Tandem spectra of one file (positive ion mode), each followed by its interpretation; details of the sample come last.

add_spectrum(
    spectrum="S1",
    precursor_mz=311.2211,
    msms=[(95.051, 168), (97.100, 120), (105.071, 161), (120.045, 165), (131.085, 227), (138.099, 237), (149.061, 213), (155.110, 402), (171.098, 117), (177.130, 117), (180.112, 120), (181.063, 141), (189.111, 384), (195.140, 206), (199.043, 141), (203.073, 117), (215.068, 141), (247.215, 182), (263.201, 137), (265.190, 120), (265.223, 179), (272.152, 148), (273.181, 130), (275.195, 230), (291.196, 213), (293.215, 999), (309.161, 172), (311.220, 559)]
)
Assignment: Fragment formulas: 263.201 C17H27O2+, 189.111 C9H17O4+, 131.085 C10H11+, 105.071 C8H9+, 97.100 C7H13+. Tentative composition C18H31O4+. Much of the strong signal is not assigned to this ion. It comes off at 4.2 min.

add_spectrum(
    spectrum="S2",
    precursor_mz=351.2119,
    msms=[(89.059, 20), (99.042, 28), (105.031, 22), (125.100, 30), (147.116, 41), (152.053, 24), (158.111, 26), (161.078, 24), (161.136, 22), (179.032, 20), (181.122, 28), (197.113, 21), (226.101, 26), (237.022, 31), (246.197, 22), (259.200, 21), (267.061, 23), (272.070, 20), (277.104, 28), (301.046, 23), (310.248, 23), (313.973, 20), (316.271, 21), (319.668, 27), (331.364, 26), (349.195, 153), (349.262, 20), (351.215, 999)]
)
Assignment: Tentative composition C18H32NaO5+. Another ion of the same compound would help confirm this. It comes off at 4.3 min.

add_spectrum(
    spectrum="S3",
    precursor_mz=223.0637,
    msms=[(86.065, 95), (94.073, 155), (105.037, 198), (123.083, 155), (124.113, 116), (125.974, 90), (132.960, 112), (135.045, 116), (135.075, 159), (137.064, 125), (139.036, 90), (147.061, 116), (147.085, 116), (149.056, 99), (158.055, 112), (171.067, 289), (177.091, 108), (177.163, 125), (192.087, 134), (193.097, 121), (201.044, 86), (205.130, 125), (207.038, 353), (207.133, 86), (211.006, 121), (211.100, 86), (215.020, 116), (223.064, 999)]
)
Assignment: Neutral losses: C3H2O3 to 137.064. No confident formula. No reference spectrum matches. It comes off at 4.3 min.

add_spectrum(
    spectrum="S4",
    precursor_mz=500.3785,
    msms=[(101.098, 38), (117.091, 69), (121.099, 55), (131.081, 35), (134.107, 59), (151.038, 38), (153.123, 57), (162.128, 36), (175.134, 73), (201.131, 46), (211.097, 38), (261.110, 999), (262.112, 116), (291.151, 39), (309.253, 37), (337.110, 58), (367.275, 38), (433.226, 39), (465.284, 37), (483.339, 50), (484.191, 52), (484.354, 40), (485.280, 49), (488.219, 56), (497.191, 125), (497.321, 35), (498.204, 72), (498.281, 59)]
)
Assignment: Tentative composition C24H54NO9+. A better scan would help confirm this. It comes off at 4.3 min.

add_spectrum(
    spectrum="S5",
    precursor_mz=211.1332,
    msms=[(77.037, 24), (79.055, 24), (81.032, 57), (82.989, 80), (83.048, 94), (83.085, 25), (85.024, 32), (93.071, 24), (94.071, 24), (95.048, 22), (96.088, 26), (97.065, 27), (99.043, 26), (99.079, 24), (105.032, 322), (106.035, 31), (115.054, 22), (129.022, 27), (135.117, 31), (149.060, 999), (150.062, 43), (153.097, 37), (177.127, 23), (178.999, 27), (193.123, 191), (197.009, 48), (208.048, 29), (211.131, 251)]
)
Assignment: Neutral losses: H2O to 193.123. Ion formula C12H19O3+; adduct and structure open. A better scan would help confirm this. Confidence 0.95. It comes off at 4.3 min.

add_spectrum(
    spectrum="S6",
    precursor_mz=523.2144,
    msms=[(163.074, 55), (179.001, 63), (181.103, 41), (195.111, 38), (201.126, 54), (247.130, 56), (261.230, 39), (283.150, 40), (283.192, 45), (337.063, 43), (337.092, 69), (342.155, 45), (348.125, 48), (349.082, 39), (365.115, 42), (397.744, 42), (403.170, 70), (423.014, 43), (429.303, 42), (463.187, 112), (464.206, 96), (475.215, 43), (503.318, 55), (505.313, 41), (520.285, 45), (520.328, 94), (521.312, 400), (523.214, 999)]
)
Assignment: Tentative composition C24H36NaO11+. A better scan would help confirm this. It comes off at 4.3 min.

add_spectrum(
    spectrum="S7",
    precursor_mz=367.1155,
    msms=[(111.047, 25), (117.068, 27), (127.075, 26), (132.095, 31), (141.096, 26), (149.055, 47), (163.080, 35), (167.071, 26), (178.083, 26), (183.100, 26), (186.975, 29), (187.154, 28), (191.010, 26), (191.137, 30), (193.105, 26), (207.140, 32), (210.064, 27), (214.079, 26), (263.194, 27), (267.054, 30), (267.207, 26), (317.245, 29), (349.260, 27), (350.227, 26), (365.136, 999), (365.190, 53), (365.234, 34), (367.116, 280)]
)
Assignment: Tentative composition C19H20NaO6+. A better scan would help confirm this. Much of the strong signal is not assigned to this ion. It comes off at 4.3 min.

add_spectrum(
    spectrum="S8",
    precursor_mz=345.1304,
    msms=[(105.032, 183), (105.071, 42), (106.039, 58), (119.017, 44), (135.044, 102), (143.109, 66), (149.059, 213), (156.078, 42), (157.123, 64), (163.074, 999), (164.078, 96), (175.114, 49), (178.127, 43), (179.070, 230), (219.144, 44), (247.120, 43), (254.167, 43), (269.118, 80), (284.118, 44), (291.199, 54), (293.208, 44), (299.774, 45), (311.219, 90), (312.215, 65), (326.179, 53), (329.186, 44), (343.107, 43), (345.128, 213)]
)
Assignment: Tentative composition C17H22NaO6+. A better scan would help confirm this. Confidence 0.85. It comes off at 4.3 min.

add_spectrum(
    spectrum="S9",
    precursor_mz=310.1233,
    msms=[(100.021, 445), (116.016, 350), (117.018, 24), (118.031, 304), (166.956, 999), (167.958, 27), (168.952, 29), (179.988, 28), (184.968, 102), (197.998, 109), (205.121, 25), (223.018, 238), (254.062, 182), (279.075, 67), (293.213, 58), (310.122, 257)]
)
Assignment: Assigned ions: 254.062 C8H17NO4PS+, 223.018 C7H12O4PS+, 166.956 C3H4O4PS+, 118.031 C4H8NOS+, 116.016 C4H6NOS+, 100.021 C4H6NS+. Likely formula C12H24NO4PS ([M+H]+, ion C12H25NO4PS+). Confidence 0.83. It comes off at 4.3 min.

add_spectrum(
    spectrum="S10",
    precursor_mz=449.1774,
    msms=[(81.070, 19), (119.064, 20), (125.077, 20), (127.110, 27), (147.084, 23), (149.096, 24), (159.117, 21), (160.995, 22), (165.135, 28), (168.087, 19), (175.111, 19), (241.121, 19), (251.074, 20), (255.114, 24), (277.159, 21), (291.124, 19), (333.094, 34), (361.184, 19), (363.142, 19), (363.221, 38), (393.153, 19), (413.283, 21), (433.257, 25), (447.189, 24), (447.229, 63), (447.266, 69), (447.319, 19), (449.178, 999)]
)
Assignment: Tentative composition C21H30NaO9+. A better scan would help confirm this. It comes off at 4.3 min.

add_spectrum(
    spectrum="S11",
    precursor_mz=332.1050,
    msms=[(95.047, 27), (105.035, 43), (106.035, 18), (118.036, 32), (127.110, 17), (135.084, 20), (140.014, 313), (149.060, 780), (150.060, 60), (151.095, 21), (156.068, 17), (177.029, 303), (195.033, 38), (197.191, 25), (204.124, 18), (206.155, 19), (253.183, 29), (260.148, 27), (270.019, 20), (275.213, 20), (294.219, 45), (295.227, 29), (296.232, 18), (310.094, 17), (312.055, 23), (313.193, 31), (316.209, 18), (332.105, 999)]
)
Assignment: Tentative composition C18H19ClNO3+. A better scan would help confirm this. Confidence 0.77. It comes off at 4.4 min.

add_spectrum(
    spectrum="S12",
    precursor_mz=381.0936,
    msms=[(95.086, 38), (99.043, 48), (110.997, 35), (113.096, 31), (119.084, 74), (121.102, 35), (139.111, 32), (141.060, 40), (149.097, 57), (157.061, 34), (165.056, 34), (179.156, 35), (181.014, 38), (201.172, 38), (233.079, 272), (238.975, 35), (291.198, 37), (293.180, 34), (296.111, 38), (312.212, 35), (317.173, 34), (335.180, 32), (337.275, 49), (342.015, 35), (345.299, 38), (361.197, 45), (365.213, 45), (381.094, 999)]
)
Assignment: Tentative composition C19H18NaO7+. A better scan would help confirm this. It comes off at 4.4 min.

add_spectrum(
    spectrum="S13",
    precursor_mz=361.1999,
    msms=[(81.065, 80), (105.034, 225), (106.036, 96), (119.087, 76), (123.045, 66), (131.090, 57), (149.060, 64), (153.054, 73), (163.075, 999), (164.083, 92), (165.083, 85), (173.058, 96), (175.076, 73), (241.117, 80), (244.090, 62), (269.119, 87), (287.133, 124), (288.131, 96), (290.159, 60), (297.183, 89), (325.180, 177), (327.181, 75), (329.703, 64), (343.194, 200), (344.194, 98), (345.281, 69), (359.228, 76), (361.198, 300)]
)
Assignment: Fragment formulas: 325.180 C21H25O3+, 297.183 C20H25O2+, 163.075 C10H11O2+, 105.034 C7H5O+. Tentative composition C21H29O5+. Confidence 0.59. It comes off at 4.4 min.

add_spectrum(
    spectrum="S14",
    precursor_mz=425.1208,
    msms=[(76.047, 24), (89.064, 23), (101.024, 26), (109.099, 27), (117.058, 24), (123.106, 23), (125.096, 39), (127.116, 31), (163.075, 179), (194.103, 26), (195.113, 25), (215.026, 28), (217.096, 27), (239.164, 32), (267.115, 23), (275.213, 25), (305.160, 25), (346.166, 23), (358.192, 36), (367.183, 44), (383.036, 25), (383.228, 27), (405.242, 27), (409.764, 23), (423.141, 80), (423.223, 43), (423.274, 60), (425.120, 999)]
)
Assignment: Main product ions: 163.075 C10H11O2+, 125.096 C8H13O+, 101.024 C4H5O3+. Tentative composition C21H22NaO8+. It comes off at 4.4 min.

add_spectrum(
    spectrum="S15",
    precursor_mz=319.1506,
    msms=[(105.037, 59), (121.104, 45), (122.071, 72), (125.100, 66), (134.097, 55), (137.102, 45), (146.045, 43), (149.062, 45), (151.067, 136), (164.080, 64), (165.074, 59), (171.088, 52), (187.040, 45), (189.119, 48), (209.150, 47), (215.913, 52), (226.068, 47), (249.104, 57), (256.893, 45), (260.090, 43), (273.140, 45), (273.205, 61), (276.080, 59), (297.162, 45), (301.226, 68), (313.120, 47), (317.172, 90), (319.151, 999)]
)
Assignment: Tentative composition C16H24NaO5+. A better scan would help confirm this. It comes off at 4.4 min.

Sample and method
Organism: Homo sapiens
Instrument: maXis
Material: feces
Study: Danone fermentation study
